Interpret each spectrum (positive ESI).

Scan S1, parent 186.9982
186.9989,999 <C6H7N2OS2+ (precursor)>; 154.0179,702; 153.0087,646 <C6H5N2OS+ (H2S lost)>; 125.0150,579 <C5H5N2S+ (CH2OS lost)>; 128.9351,426;
126.9663,356 <C5H3S2+ (CH4N2O lost)>; 126.0235,297; 97.9669,277 <C3NOS+ (C3H7NS lost)>; 129.9757,261 <C4H4NS2+ (C2H3NO lost)>; 115.0325,250 <C4H7N2S+ (C2OS lost)>;
118.9416,250; 116.9686,249; 171.9752,237; 99.0117,224; 100.9291,188;
98.0039,182 <C4H4NS+ (C2H3NOS lost)>; 102.9661,166 <C3H3S2+ (C3H4N2O lost)>; 142.9733,142 <C4H3N2S2+ (C2H4O lost)>; 100.9505,135 <C3HS2+ (C3H6N2O lost)>; 128.0610,126;
109.1000,121; 118.9655,121; 156.9862,120 <C5H5N2S2+ (CH2O lost)>; 104.9625,118; 96.9588,117;
159.0035,115 <C5H7N2S2+ (CO lost)>; 100.0087,107; 157.9904,107
Result: Ion C6H7N2OS2+, likely [M+H]+ of C6H6N2OS2; structure open. A better scan would help confirm this. Confidence 0.76. It comes off at 7.6 min.

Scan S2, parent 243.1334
132.0999,999 <C6H14NO2+>; 120.0799,538 <C8H10N+>; 110.0696,363; 103.0721,243; 169.0775,208;
100.0727,206; 103.0527,205 <C8H7+>; 154.0693,199; 98.0597,195 <C5H8NO+>; 170.0612,182;
109.0983,173; 182.0800,166 <C9H12NO3+ (C2H7NO lost)>; 124.0722,157; 144.0793,155 <C10H10N+ (CH9NO4 lost)>; 116.0666,149;
181.0755,147; 197.1281,129 <C10H17N2O2+ (CH2O2 lost)>; 183.1145,122; 136.0741,114 <C8H10NO+>; 113.0770,111;
112.9879,109; 130.0833,109 <C6H12NO2+>; 223.1738,107; 105.0678,103 <C8H9+>; 157.0004,101;
118.0935,100; 151.0845,100 <C8H11N2O+ (C3H8O3 lost)>; 230.0542,98
Result: Ion formula probably C11H19N2O4+. Confidence 0.53. It comes off at 3.8 min.
Ranked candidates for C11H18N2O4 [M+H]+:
  Pyroglutamylleucine, CC(C)CC(NC(=O)C1CCC(=O)N1)C(=O)O, p=0.28
  other, p=0.72

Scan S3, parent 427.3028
427.3027,999 <C20H39N6O4+ (precursor)>; 409.2921,913 <C20H37N6O3+ (H2O lost)>; 99.0897,666 <C5H11N2+>; 128.1057,282 <C7H14NO+>; 367.2699,265 <C19H35N4O3+ (CH4N2O lost)>;
100.0740,230 <C5H10NO+>; 410.2940,199; 142.0961,185 <C6H12N3O+>; 212.1754,176; 141.1121,160 <C6H13N4+>;
195.1487,130 <C11H19N2O+>; 237.1718,115; 156.1013,84 <C8H14NO2+>; 269.1862,74; 98.0818,71;
255.1801,54 <C12H23N4O2+>; 167.1542,54 <C10H19N2+>; 120.0797,51 <C8H10N+>; 368.2712,48; 254.1965,43 <C12H24N5O+>;
97.0742,38 <C5H9N2+>; 196.1523,34; 129.1036,34; 110.0694,30; 167.0816,28;
238.1740,28; 116.0680,27; 213.1780,26
Result: Likely leupeptin, CC(=O)NC(CC(C)C)C(=O)NC(CC(C)C)C(=O)NC(C=O)CCCNC(=N)N or a close isomer (C20H38N6O4, [M+H]+). Likely class: Carboxylic acids and derivatives. Confidence 0.79. It comes off at 4.6 min.
Ranked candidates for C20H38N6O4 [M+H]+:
  leupeptin, CC(=O)NC(CC(C)C)C(=O)NC(CC(C)C)C(=O)NC(C=O)CCCNC(=N)N, p=0.24
  Acetyl-leucyl-isoleucyl-argininal, CCC(C)C(NC(=O)C(CC(C)C)NC(C)=O)C(=O)NC(C=O)CCCNC(=N)N, p=0.03
  other, p=0.73

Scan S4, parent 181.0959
125.0692,999 <C6H9N2O+ (C3H4O lost)>; 181.0967,763 <C9H13N2O2+ (precursor)>; 97.9672,327; 153.1004,160 <C8H13N2O+ (CO lost)>; 115.0535,106;
102.9281,97; 113.9623,85; 116.9691,79; 154.0616,79; 97.0737,67 <C5H9N2+ (C4H4O2 lost)>;
126.9658,65; 103.0543,56 <C8H7+ (CH6N2O2 lost)>; 95.0835,54 <C7H11+ (C2H2N2O2 lost)>; 128.0592,52; 126.0798,49;
178.1327,47; 112.1092,46; 113.9415,46; 98.0591,44 <C5H8NO+ (C4H5NO lost)>; 121.0623,42 <C8H9O+ (CH4N2O lost)>;
137.0697,42 <C7H9N2O+ (C2H4O lost)>; 109.1009,40; 119.0829,40; 118.0372,38; 107.0593,38;
140.1036,35; 110.0227,33; 140.0471,33
Result: Ion formula probably C9H13N2O2+. A better scan would help confirm this. Confidence 0.80. It comes off at 3.3 min.

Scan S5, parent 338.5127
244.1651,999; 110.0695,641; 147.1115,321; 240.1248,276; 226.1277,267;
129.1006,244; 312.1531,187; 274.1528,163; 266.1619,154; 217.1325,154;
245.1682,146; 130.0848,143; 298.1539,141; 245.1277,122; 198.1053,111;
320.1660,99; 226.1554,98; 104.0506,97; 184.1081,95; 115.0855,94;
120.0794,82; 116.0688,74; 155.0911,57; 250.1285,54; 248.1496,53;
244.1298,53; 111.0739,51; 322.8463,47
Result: Small ions: 116.0688 C5H10NO2+, 115.0855 C5H11N2O+. No confident formula. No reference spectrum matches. It comes off at 3.6 min.

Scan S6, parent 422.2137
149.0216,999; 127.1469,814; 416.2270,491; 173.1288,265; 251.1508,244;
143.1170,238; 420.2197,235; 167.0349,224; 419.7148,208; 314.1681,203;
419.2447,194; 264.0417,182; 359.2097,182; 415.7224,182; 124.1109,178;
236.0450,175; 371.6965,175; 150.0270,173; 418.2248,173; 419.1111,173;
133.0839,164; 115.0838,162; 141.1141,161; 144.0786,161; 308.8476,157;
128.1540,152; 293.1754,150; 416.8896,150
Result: Small ions: 127.1469 C9H19+, 115.0838 C5H11N2O+. No confident formula. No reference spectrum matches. It comes off at 3.7 min.

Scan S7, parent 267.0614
198.9990,999 <C7H7N2OS2+ (C5H8 lost)>; 143.9560,929 <C4H2NOS2+>; 117.9771,858 <C3H4NS2+>; 95.0836,811 <C7H11+>; 172.9835,759 <C5H5N2OS2+ (C7H10 lost)>;
196.9828,496 <C7H5N2OS2+ (C5H10 lost)>; 212.0069,435; 156.9625,404; 197.9909,349; 184.9823,318 <C6H5N2OS2+ (C6H10 lost)>;
169.9723,310 <C6H4NOS2+ (C6H11N lost)>; 210.9979,284 <C8H7N2OS2+ (C4H8 lost)>; 182.9689,266; 131.9917,215 <C4H6NS2+>; 115.0851,200 <C5H11N2O+>;
145.9519,175; 128.9669,153; 127.9606,144 <C4H2NS2+>; 171.9742,143; 101.9574,139;
144.9591,139; 200.9935,139; 129.9760,135 <C4H4NS2+>; 144.0804,133 <C10H10N+>; 112.0169,123;
156.9877,122 <C5H5N2S2+>; 225.0146,120 <C9H9N2OS2+ (C3H6 lost)>; 174.9790,118
Result: Ion formula probably C12H15N2OS2+. Confidence 0.53. It comes off at 7.6 min.

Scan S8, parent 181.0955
125.0694,999 <C6H9N2O+ (C3H4O lost)>; 181.0968,786 <C9H13N2O2+ (precursor)>; 97.9669,312; 153.1005,145 <C8H13N2O+ (CO lost)>; 98.0577,121 <C5H8NO+ (C4H5NO lost)>;
126.0725,104; 113.9622,103; 128.9365,100; 153.0642,99 <C7H9N2O2+ (C2H4 lost)>; 178.1338,92;
97.0740,82 <C5H9N2+ (C4H4O2 lost)>; 112.1092,70; 154.0664,61; 105.0660,51 <C3H9N2O2+ (C6H4 lost)>; 126.9670,49;
95.9733,46; 166.1058,46; 113.0324,46 <C4H5N2O2+ (C5H8 lost)>; 97.0385,45 <C4H5N2O+ (C5H8O lost)>; 114.0887,45 <C6H12NO+ (C3HNO lost)>;
109.0645,43 <C7H9O+ (C2H4N2O lost)>; 140.1039,43; 179.0778,42; 103.0519,41 <C8H7+ (CH6N2O2 lost)>; 135.0883,39;
132.0443,37; 118.9411,34; 116.9459,33
Result: Ion formula probably C9H13N2O2+. A better scan would help confirm this. Confidence 0.76. It comes off at 3.3 min.

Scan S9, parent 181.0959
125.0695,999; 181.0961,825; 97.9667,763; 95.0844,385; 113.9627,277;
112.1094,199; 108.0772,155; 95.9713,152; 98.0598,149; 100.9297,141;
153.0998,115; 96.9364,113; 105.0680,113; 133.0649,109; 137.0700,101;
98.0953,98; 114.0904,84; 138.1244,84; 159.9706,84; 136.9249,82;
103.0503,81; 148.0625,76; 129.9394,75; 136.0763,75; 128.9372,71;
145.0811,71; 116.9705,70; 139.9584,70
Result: Ion formula probably C9H13N2O2+. A better scan would help confirm this. It comes off at 3.2 min.

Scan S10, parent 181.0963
125.0693,999 <C6H9N2O+ (C3H4O lost)>; 181.0966,826 <C9H13N2O2+ (precursor)>; 97.9672,237; 98.0577,145 <C5H8NO+ (C4H5NO lost)>; 153.1016,128 <C8H13N2O+ (CO lost)>;
126.0722,98; 113.9630,93; 126.9666,77; 95.0833,71 <C7H11+ (C2H2N2O2 lost)>; 178.1323,67;
97.0741,65 <C5H9N2+ (C4H4O2 lost)>; 107.0473,56 <C7H7O+ (C2H6N2O lost)>; 157.0744,52; 153.0536,51; 179.1354,49;
102.9280,43; 110.0680,42; 102.9467,39; 140.0453,38; 112.1112,36;
116.0458,36; 121.0619,34; 118.0391,30; 135.0171,29; 96.9362,28;
119.0632,28; 122.0341,28; 115.9590,28
Result: Ion formula probably C9H13N2O2+. A better scan would help confirm this. Confidence 0.76. It comes off at 3.3 min.

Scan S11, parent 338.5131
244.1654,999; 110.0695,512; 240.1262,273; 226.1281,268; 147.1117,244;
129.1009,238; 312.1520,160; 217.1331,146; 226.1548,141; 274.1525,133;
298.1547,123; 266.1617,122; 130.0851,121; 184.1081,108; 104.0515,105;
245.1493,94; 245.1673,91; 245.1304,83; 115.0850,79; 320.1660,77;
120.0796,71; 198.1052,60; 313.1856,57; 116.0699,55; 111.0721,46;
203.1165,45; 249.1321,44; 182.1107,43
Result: Small ions: 116.0699 C5H10NO2+, 115.0850 C5H11N2O+. No confident formula. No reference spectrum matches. It comes off at 3.6 min.

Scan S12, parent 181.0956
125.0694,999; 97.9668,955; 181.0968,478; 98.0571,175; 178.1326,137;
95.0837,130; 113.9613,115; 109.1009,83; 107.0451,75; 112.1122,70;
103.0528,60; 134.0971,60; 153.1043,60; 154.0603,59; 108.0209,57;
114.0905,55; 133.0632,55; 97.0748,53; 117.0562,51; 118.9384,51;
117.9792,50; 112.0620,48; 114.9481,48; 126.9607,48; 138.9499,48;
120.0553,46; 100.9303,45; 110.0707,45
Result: Ion formula probably C9H13N2O2+. A better scan would help confirm this. It comes off at 3.2 min.

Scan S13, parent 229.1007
181.0971,999 <C9H13N2O2+ (CH4S lost)>; 125.0697,563 <C6H9N2O+>; 153.1012,124 <C8H13N2O+ (C2H4OS lost)>; 182.1000,84; 126.0726,37;
98.0580,25; 153.0651,16; 97.0742,11
Result: [M+H]+ of C10H16N2O2S; a weak lead is cyclo(methionylpropyl), CSCCC1NC(=O)C2CCCN2C1=O or something close to it. Confidence 0.60. It comes off at 3.2 min.
Ranked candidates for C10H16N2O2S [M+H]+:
  cyclo(methionylpropyl), CSCCC1NC(=O)C2CCCN2C1=O, p=0.60
  other, p=0.40

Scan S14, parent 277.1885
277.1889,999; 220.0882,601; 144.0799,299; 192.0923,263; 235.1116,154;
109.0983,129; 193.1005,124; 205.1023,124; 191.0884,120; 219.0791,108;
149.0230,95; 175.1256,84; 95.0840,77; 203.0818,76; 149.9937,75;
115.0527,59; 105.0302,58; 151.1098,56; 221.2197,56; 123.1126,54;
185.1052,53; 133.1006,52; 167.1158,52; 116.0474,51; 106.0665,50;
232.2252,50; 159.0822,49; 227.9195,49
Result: No confident formula. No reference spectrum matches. It comes off at 7.2 min.

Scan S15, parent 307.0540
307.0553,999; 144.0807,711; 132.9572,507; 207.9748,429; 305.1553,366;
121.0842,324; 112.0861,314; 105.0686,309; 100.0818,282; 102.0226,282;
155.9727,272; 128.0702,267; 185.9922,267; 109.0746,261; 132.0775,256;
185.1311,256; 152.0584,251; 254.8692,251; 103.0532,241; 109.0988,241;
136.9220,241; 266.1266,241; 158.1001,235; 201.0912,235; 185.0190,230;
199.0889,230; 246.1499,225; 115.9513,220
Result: Ion formula probably C12H16N2NaO2S2+. Another ion of the same compound would help confirm this. It comes off at 7.5 min.

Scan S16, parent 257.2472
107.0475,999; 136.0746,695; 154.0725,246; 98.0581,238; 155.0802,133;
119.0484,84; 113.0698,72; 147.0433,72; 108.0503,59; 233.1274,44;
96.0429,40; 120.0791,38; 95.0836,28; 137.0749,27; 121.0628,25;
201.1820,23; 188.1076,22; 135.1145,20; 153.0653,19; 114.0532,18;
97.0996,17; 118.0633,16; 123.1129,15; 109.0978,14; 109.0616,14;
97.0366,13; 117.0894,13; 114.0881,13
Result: Ion formula probably C16H33O2+. A better scan would help confirm this. Some main peaks are unassigned, so the spectrum may be mixed. It comes off at 1.7 min.

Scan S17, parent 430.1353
215.1392,999; 427.3015,590; 129.1012,563 <C6H13N2O+>; 430.1364,518 <C19H20N5O7+ (precursor)>; 110.0689,500 <C5H8N3+>;
183.1479,498; 167.0809,476 <C8H11N2O2+>; 409.2924,473; 120.0790,465 <C8H10N+>; 195.1135,448 <C15H15+>;
128.1050,442 <C7H14NO+>; 244.1285,442; 296.0741,389; 244.1645,347; 99.0898,346 <C5H11N2+>;
173.1284,318; 147.0740,313; 217.1313,308 <C13H17N2O+>; 167.1183,299 <C9H15N2O+>; 245.1278,283 <C14H17N2O2+>;
227.1012,264 <C10H15N2O4+>; 130.0496,255 <C5H8NO3+>; 185.1268,253; 139.1229,252; 136.0744,245 <C8H10NO+>;
372.2607,244; 308.6971,241; 201.1226,222
Result: Ion C19H20N5O7+, likely [M+H]+ of C19H19N5O7; structure open. A better scan would help confirm this. Confidence 0.79. It comes off at 4.4 min.
Ranked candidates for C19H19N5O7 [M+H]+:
  O=c1[nH]c(=O)c2nc(-c3c[nH]c4ccccc34)c(=O)n(CC(O)C(O)C(O)CO)c2[nH]1, p=0.44
  other, p=0.56

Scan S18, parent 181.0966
125.0694,999 <C6H9N2O+ (C3H4O lost)>; 181.0976,770 <C9H13N2O2+ (precursor)>; 153.1020,191 <C8H13N2O+ (CO lost)>; 97.9681,149; 95.0839,99 <C7H11+ (C2H2N2O2 lost)>;
153.0535,85; 98.0583,74 <C5H8NO+ (C4H5NO lost)>; 112.1099,73; 113.9611,66; 101.9472,51;
154.0637,49; 135.0535,46 <C7H7N2O+ (C2H6O lost)>; 114.0912,42 <C6H12NO+ (C3HNO lost)>; 100.0744,36; 105.0680,35;
97.0649,33; 98.9675,33; 116.9452,32; 126.0707,30; 133.0621,30;
105.0439,28; 141.9572,27; 109.1007,26; 130.0632,25; 140.0452,24;
109.0366,22; 98.9351,21; 116.9721,21
Result: Ion formula probably C9H13N2O2+. A better scan would help confirm this. Confidence 0.87. It comes off at 3.4 min.

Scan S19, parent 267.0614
184.9840,999 <C6H5N2OS2+ (C6H10 lost)>; 196.9841,899 <C7H5N2OS2+ (C5H10 lost)>; 212.0076,659; 267.0608,546 <C12H15N2OS2+ (precursor)>; 131.9923,479 <C4H6NS2+>;
225.0157,351 <C9H9N2OS2+ (C3H6 lost)>; 185.9904,339; 170.9806,304; 171.9868,266 <C6H6NOS2+ (C6H9N lost)>; 205.0446,263;
210.9998,229 <C8H7N2OS2+ (C4H8 lost)>; 144.0778,211 <C10H10N+>; 198.9969,187 <C7H7N2OS2+ (C5H8 lost)>; 179.0277,171; 187.0011,168;
213.0055,167; 153.0105,162 <C6H5N2OS+>; 95.0843,154 <C7H11+>; 168.9872,137 <C6H5N2S2+ (C6H10O lost)>; 136.0072,125;
129.9747,107; 163.0324,107 <C8H7N2S+>; 209.9851,101; 183.9880,99 <C7H6NOS2+ (C5H9N lost)>; 113.0179,98;
115.0545,88 <C9H7+>; 141.9756,85 <C5H4NS2+>; 150.9941,83
Result: Ion formula probably C12H15N2OS2+. Confidence 0.69. It comes off at 7.5 min.

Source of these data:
Species: Xenorhabdus
MS platform: impact
Preparation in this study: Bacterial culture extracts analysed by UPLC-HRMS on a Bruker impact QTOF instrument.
Title: Xenorhabdus Photorhabdus GoetheUni
Keywords: Xenorhabdus, Photorhabus
